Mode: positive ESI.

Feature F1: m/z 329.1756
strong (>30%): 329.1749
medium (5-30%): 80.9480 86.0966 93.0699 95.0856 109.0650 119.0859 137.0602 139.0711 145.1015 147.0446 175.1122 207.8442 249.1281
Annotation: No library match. No confident formula. Small ions: 145.1015 C11H13+, 137.0602 C8H9O2+, 119.0859 C9H11+, 109.0650 C7H9O+, 95.0856 C7H11+, 93.0699 C7H9+, 86.0966 C5H12N+. RT = 3.6 min

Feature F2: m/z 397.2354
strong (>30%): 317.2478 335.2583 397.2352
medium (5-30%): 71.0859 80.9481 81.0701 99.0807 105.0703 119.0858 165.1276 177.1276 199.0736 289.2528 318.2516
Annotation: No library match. No confident formula. Small ions: 165.1276 C11H17O+, 119.0858 C9H11+, 105.0703 C8H9+, 99.0807 C6H11O+, 81.0701 C6H9+, 71.0859 C5H11+. RT = 5.7 min

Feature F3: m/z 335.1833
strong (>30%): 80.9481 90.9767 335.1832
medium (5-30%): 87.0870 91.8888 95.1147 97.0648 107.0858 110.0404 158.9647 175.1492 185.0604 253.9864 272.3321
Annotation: Ion formula C17H28NaO5+; adduct and structure open. This ion alone may not settle the call. RT = 5.2 min

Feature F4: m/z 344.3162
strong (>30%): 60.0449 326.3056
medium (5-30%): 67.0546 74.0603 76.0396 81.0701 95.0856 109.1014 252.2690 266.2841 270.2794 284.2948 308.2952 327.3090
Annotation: Likely the lipid Cer 20:0;O2 (C20H41NO3, [M+H]+). RT = 5.9 min.
Peak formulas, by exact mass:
  m/z 326.3056 C20H40NO2+ loss of H2O
  m/z 308.2952 C20H38NO+ loss of 2 H2O
  m/z 284.2948 C18H38NO+ loss of C2H4O2
  m/z 270.2794 C17H36NO+ loss of C3H6O2
  m/z 266.2841 C18H36N+ loss of C2H6O3
  m/z 252.2690 C17H34N+ loss of C3H8O3
  m/z 109.1014 C8H13+
  m/z 95.0856 C7H11+
  m/z 81.0701 C6H9+
  m/z 76.0396 C2H6NO2+
  m/z 74.0603 C3H8NO+
  m/z 67.0546 C5H7+
  m/z 60.0449 C2H6NO+

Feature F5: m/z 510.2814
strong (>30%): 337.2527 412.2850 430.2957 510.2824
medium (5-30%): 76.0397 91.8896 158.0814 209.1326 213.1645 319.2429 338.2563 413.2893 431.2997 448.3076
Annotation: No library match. No confident formula. Small ions: 158.0814 C7H12NO3+, 76.0397 C2H6NO2+. RT = 3.9 min

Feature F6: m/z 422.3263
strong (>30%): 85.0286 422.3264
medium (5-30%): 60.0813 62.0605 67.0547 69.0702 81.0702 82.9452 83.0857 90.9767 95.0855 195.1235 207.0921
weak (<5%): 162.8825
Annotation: Ion formula probably C25H44NO4+. Class: Fatty Acyls. RT = 5.1 min.
Peak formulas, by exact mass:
  m/z 422.3264 C25H44NO4+ precursor
  m/z 95.0855 C7H11+
  m/z 85.0286 C4H5O2+
  m/z 83.0857 C6H11+
  m/z 81.0702 C6H9+
  m/z 69.0702 C5H9+
  m/z 67.0547 C5H7+
  m/z 62.0605 C2H8NO+
  m/z 60.0813 C3H10N+

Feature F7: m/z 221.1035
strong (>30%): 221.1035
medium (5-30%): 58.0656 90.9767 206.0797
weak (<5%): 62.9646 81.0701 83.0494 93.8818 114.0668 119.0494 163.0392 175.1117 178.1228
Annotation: Ion formula probably C10H13N4O2+. Possibly formed in the source. RT = 2.1 min

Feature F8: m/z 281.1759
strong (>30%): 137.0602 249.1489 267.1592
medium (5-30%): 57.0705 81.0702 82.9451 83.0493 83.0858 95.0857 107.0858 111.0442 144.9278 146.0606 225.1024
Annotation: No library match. Tentative formulas, best first: C16H25O4+ 0.21. Losses from the precursor: CH4O to 249.1489. Small ions: 137.0602 C8H9O2+, 111.0442 C6H7O2+, 107.0858 C8H11+, 95.0857 C7H11+, 83.0858 C6H11+, 83.0493 C5H7O+, 81.0702 C6H9+, 57.0705 C4H9+. RT = 5.2 min

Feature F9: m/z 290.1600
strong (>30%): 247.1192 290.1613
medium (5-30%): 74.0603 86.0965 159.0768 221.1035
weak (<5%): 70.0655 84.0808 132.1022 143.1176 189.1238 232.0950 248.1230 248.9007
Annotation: Ion formula C13H24NO6+; adduct and structure open. This scan alone may not settle the call. RT = 1.0 min

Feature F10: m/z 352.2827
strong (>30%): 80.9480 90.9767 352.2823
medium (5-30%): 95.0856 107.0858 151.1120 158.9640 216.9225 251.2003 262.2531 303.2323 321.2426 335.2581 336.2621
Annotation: Ion formula C19H39NNaO3+; adduct and structure open. This ion alone may not settle the call. RT = 5.7 min

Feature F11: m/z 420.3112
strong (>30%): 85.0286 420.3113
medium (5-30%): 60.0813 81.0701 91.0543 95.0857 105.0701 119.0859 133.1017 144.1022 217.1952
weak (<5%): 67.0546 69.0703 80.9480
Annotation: A weak lead: CAR 18:4, C25H41NO4, [M+H]+. RT = 4.9 min.
Peak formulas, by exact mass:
  m/z 420.3113 C25H42NO4+ precursor
  m/z 217.1952 C16H25+
  m/z 144.1022 C7H14NO2+
  m/z 133.1017 C10H13+
  m/z 119.0859 C9H11+
  m/z 105.0701 C8H9+
  m/z 95.0857 C7H11+
  m/z 91.0543 C7H7+
  m/z 85.0286 C4H5O2+
  m/z 81.0701 C6H9+
  m/z 69.0703 C5H9+
  m/z 67.0546 C5H7+
  m/z 60.0813 C3H10N+

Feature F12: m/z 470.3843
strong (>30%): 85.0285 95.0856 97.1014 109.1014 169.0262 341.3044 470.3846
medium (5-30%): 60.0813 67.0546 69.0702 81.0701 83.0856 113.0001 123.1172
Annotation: Ion formula C27H52NO5+; adduct and structure open. RT = 5.6 min.
Peak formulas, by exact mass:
  m/z 470.3846 C27H52NO5+ precursor
  m/z 123.1172 C9H15+
  m/z 109.1014 C8H13+
  m/z 97.1014 C7H13+
  m/z 95.0856 C7H11+
  m/z 85.0285 C4H5O2+
  m/z 83.0856 C6H11+
  m/z 81.0701 C6H9+
  m/z 69.0702 C5H9+
  m/z 67.0546 C5H7+
  m/z 60.0813 C3H10N+

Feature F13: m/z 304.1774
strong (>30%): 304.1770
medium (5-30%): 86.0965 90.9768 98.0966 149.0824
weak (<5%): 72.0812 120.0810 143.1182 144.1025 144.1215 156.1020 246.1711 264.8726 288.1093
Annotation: [M+H]+ of C15H21N5O2, probably CC1CCN(C(=O)CO)CC1N(C)c1ncnc2[nH]ccc12. RT = 2.1 min.
Candidates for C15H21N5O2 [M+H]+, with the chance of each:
  CC1CCN(C(=O)CO)CC1N(C)c1ncnc2[nH]ccc12: 70%
  none of these: 30%
Peak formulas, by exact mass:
  m/z 304.1770 C15H22N5O2+ precursor
  m/z 246.1711 C13H20N5+ (piece *N1CCC(C)C(N(C)c2ncnc3[nH]ccc23)C1)
  m/z 156.1020 C8H14NO2+ (piece *C1CN(C(=O)CO)CCC1C)
  m/z 149.0824 C7H9N4+ (piece *N(C)c1ncnc2[nH]ccc12)
  m/z 144.1025 C7H14NO2+ loss of C8H8N4
  m/z 143.1182 C7H15N2O+ loss of C8H7N3O
  m/z 120.0810 C8H10N+ loss of C7H12N4O2
  m/z 98.0966 C6H12N+
  m/z 86.0965 C5H12N+
  m/z 72.0812 C4H10N+

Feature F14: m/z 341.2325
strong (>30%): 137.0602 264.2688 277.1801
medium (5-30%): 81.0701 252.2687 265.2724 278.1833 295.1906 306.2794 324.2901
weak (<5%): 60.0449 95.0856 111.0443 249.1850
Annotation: Ion formula C19H33O5+; adduct and structure open. This ion alone may not settle the call. Some main peaks are unassigned, so the spectrum may be mixed. RT = 5.8 min

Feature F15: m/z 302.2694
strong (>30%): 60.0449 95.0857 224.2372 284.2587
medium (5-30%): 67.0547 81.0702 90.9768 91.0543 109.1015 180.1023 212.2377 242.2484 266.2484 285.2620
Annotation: A weak lead: Cer 17:0;O2, C17H35NO3, [M+H]+. RT = 5.0 min.
Peak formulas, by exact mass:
  m/z 284.2587 C17H34NO2+ loss of H2O
  m/z 266.2484 C17H32NO+ loss of 2 H2O
  m/z 242.2484 C15H32NO+ loss of C2H4O2
  m/z 224.2372 C15H30N+ loss of C2H6O3
  m/z 212.2377 C14H30N+ loss of C3H6O3
  m/z 109.1015 C8H13+ loss of C9H23NO3
  m/z 95.0857 C7H11+
  m/z 91.0543 C7H7+
  m/z 81.0702 C6H9+
  m/z 67.0547 C5H7+
  m/z 60.0449 C2H6NO+

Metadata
Source: Homo sapiens
Instrument: Q Exactive
Preparation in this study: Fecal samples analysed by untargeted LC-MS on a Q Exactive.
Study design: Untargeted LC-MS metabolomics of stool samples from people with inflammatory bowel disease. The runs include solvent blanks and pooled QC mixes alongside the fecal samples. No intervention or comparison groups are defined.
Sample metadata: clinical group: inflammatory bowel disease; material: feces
Dataset: IBD Stool Samples Metabolomics
MassIVE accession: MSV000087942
